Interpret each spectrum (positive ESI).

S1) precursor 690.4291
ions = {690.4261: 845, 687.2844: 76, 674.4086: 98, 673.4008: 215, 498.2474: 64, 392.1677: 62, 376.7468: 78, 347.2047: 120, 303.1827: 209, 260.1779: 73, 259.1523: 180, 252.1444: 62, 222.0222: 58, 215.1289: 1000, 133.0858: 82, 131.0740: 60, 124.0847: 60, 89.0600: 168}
Ion formula probably C31H64NO15+. This scan alone may not settle the call. RT = 239 s.
Fragment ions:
  690.4261 = C31H64NO15+ (precursor)
  673.4008 = C31H61O15+ loss of NH3
  347.2047 = C17H31O7+
  303.1827 = C18H25NO3+•
  259.1523 = C13H23O5+
  252.1444 = C10H22NO6+
  215.1289 = C14H17NO+•
  89.0600 = C4H9O2+

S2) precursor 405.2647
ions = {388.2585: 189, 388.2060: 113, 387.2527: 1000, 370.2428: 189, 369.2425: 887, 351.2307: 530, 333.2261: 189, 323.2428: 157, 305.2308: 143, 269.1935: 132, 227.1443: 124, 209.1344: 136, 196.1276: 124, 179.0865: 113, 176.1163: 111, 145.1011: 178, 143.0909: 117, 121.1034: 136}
Ion C24H37O5+, likely [M+H]+ of C24H36O5; structure open. Class: Steroids and steroid derivatives. RT = 246 s.
Fragment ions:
  387.2527 = C24H35O4+ loss of H2O
  369.2425 = C24H33O3+ loss of 2 H2O
  351.2307 = C24H31O2+ loss of 3 H2O
  305.2308 = C16H33O5+ loss of C8H4
  145.1011 = C11H13+
Structure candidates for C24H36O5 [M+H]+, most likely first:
  2beta,3beta-Dihydroxy-6-oxo-5alpha-chol-7-en-24-oic acid, CC(CCC(=O)O)C1CCC2C3=CC(=O)C4CC(O)C(O)CC4(C)C3CCC21C (14%)
  CC(CCC(=O)O)C1CCC2C3C(=CC(=O)C12C)C1(C)CCC(O)CC1CC3O (5%)
  6,7-diketolithocholic acid, CC(CCC(=O)O)C1CCC2C3C(=O)C(=O)C4CC(O)CCC4(C)C3CCC12C (5%)
  3alpha-Hydroxy-1,7-dioxo-5beta-cholan-24-oic Acid, CC(CCC(=O)O)C1CCC2C3C(=O)CC4CC(O)CC(=O)C4(C)C3CCC12C (4%)
  not listed (72%)

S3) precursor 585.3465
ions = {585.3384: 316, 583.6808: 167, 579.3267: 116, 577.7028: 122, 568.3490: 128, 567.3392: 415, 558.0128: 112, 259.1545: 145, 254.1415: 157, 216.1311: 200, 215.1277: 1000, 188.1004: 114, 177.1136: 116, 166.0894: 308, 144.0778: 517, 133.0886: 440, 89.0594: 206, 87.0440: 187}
Ion C27H53O13+, likely [M+H]+ of C27H52O13; structure open. This scan alone may not settle the call. RT = 234 s.
Fragment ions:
  567.3392 = C27H51O12+ loss of H2O
  259.1545 = C13H23O5+
  215.1277 = C11H19O4+
  89.0594 = C4H9O2+
  87.0440 = C4H7O2+
Structure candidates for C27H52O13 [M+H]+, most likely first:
  C#CCOCCOCCOCCOCCOCCOCCOCCOCCOCCOCCOCCOCCO (35%)
  not listed (65%)

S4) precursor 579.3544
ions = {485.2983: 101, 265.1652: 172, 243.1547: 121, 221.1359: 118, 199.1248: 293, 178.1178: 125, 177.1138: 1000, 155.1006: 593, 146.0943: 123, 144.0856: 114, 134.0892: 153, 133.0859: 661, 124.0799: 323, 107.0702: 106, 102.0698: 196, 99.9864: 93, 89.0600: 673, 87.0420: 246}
Ion formula probably C32H51O9+. This scan alone may not settle the call. RT = 236 s

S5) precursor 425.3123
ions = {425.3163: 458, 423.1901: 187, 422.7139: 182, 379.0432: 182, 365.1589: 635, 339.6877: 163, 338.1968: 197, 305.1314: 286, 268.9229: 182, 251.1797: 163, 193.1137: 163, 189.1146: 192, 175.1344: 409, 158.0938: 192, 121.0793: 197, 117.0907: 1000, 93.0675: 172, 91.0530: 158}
[M+H]+ of C21H44O8; a weak lead is PPG (7), CC(O)COC(C)COC(C)COC(C)COC(C)COC(C)COC(C)CO or something close to it. RT = 245 s

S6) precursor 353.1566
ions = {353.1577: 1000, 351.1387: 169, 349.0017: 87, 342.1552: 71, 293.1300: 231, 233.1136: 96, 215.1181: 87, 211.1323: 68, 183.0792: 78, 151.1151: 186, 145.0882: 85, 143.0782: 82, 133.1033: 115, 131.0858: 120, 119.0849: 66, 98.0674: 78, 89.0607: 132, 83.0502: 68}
Ion formula probably C16H26NaO7+. RT = 239 s

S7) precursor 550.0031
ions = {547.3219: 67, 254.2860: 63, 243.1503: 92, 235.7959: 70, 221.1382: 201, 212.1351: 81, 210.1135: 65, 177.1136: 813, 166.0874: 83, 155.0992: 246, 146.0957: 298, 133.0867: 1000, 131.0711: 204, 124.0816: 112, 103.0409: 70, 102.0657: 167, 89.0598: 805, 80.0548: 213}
Low-mass fragments fit 146.0957 C10H12N+, 102.0657 C3H8N3O+, 89.0598 C4H9O2+. Often a marker: 89.0598 (polyethylene glycol unit); isomers are possible. RT = 234 s

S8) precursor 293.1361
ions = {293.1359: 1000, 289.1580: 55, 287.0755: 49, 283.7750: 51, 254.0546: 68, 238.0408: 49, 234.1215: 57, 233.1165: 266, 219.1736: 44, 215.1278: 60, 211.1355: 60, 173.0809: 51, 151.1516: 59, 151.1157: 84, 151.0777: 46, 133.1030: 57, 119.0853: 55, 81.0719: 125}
Ion formula probably C14H22NaO5+. RT = 251 s

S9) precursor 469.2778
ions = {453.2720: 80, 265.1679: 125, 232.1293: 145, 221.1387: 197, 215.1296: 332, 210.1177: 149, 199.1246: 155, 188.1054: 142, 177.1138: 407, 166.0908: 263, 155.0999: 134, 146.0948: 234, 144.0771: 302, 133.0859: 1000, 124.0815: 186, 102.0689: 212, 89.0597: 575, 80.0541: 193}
Ion formula probably C25H41O8+. This scan alone may not settle the call. RT = 225 s

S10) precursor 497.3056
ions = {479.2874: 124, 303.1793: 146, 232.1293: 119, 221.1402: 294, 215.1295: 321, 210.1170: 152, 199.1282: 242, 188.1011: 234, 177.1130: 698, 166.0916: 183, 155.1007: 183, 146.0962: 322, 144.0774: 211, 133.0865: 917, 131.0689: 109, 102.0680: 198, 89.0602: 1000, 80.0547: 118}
Low-mass fragments fit 146.0962 C10H12N+, 89.0602 C4H9O2+. Often a marker: 89.0602 (polyethylene glycol unit); isomers are possible. RT = 228 s

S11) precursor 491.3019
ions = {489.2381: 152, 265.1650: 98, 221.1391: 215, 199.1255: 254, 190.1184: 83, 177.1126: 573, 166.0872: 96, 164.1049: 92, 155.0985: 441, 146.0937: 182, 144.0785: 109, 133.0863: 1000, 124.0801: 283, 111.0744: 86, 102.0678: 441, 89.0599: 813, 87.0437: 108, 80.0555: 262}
Ion formula probably C28H43O7+. This scan alone may not settle the call. RT = 229 s.
Fragment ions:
  265.1650 = C12H25O6+
  87.0437 = C4H7O2+

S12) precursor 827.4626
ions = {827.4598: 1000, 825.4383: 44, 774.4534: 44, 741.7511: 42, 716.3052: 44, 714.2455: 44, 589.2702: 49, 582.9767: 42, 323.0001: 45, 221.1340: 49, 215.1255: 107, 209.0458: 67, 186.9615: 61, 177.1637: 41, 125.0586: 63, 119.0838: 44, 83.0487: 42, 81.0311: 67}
Ion formula probably C37H72NaO18+. This ion alone may not settle the call. RT = 244 s

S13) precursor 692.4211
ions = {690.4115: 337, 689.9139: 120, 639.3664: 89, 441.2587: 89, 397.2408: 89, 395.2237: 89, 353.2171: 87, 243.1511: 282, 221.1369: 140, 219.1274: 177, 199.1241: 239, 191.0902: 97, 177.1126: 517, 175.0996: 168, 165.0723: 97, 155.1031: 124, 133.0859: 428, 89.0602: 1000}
Ion formula probably C34H62NO13+. RT = 225 s.
Fragment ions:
  397.2408 = C18H37O9+
  353.2171 = C16H33O8+
  221.1369 = C10H21O5+
  191.0902 = C8H15O5+
  177.1126 = C8H17O4+
  175.0996 = C11H13NO+•
  89.0602 = C4H9O2+

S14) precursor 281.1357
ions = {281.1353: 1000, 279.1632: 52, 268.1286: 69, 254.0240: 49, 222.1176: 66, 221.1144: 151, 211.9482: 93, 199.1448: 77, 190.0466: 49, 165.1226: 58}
Ion formula probably C13H22NaO5+. RT = 242 s

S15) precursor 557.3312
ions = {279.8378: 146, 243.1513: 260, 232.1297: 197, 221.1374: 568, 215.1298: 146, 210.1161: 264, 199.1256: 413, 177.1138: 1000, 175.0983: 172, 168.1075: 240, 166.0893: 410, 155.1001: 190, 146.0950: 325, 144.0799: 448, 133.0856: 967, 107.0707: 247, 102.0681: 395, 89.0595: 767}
Low-mass fragments fit 144.0799 C10H10N+, 107.0707 C4H11O3+, 89.0595 C4H9O2+. Often a marker: 89.0595 (polyethylene glycol unit); isomers are possible. RT = 234 s

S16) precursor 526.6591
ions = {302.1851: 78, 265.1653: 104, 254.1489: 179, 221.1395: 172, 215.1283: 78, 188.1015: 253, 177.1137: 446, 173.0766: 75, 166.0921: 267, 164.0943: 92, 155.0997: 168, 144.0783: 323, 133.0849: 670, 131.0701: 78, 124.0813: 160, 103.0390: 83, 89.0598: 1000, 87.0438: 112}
Low-mass fragments fit 103.0390 C4H7O3+, 89.0598 C4H9O2+, 87.0438 C4H7O2+. Often a marker: 89.0598 (polyethylene glycol unit); isomers are possible. RT = 231 s

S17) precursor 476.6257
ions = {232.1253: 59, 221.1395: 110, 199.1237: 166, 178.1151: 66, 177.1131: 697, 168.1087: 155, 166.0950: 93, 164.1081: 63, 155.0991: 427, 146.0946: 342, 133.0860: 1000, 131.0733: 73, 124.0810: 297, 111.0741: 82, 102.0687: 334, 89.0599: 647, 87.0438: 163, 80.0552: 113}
Low-mass fragments fit 89.0599 C4H9O2+, 87.0438 C4H7O2+. Often a marker: 89.0599 (polyethylene glycol unit); isomers are possible. RT = 227 s

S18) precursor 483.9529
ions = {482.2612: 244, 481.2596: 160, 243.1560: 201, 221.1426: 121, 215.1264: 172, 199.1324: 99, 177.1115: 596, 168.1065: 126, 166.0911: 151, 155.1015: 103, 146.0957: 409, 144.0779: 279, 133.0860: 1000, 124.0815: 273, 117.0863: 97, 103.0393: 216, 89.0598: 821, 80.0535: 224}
Low-mass fragments fit 146.0957 C10H12N+, 103.0393 C4H7O3+, 89.0598 C4H9O2+. Often a marker: 89.0598 (polyethylene glycol unit); isomers are possible. RT = 227 s

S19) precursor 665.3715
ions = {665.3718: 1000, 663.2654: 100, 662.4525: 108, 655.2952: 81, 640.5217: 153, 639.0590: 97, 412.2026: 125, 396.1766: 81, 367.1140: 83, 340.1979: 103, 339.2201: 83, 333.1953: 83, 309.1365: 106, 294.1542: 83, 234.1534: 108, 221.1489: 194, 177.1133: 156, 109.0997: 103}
Ion formula probably C32H57O14+. This scan alone may not settle the call. RT = 251 s

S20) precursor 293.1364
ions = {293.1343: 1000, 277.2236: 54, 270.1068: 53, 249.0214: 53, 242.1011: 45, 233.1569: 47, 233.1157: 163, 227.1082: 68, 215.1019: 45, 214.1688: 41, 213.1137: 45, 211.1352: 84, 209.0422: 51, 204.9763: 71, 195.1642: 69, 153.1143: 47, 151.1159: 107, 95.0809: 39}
Ion formula probably C14H22NaO5+. This scan alone may not settle the call. RT = 252 s

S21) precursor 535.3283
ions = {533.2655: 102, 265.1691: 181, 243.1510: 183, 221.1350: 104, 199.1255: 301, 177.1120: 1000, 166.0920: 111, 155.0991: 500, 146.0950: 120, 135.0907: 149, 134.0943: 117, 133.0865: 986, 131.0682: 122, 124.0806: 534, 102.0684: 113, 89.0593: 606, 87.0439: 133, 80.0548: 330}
Low-mass fragments fit 135.0907 C8H11N2+, 89.0593 C4H9O2+, 87.0439 C4H7O2+. Often a marker: 89.0593 (polyethylene glycol unit); isomers are possible. RT = 233 s

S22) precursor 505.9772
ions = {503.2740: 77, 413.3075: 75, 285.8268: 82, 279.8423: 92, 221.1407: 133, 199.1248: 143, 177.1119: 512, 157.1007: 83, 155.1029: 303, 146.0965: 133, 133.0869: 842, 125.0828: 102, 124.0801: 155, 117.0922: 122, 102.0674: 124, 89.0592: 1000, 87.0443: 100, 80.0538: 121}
Low-mass fragments fit 157.1007 C12H13+, 146.0965 C10H12N+, 89.0592 C4H9O2+, 87.0443 C4H7O2+. Often a marker: 89.0592 (polyethylene glycol unit); isomers are possible. RT = 231 s

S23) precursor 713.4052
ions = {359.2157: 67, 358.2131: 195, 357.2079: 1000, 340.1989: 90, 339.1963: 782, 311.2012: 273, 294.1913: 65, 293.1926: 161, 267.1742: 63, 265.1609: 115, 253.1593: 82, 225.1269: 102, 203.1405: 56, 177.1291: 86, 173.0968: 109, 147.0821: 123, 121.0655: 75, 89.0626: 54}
Ion formula probably C44H57O8+. This ion alone may not settle the call. RT = 248 s

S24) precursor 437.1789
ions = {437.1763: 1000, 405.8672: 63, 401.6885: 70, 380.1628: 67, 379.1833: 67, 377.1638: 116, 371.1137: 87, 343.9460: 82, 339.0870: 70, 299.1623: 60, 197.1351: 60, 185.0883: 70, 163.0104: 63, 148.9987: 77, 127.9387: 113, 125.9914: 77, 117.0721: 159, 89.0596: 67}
Ion formula probably C20H30NaO9+. This scan alone may not settle the call. RT = 252 s

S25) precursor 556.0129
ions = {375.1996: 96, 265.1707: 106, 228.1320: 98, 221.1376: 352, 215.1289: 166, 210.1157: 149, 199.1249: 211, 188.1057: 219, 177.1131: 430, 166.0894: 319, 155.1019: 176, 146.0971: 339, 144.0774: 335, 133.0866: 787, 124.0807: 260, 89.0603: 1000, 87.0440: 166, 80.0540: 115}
Low-mass fragments fit 146.0971 C10H12N+, 89.0603 C4H9O2+, 87.0440 C4H7O2+. Often a marker: 89.0603 (polyethylene glycol unit); isomers are possible. RT = 234 s

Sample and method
Species: Homo sapiens
Mass spectrometer: maXis
Study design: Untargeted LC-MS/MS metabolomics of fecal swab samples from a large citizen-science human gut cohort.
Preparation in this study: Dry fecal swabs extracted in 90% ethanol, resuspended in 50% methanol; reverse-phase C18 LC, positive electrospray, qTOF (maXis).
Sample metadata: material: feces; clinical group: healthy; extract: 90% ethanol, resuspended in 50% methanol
Data set: AmericanGut3K dataset
Accession: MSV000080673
